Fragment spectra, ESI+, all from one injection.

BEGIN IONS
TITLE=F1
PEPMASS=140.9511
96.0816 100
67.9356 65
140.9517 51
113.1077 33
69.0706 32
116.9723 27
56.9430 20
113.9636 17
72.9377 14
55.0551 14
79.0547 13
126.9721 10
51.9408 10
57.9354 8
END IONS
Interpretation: Formula: undetermined. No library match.

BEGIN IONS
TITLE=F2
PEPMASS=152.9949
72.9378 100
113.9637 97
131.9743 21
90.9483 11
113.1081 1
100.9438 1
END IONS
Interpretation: Likely inorganic or metal-containing ion.

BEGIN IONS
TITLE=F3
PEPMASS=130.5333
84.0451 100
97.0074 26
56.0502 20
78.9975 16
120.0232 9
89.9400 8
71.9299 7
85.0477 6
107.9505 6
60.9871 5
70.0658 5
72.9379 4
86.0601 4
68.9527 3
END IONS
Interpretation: Formula: undetermined. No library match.
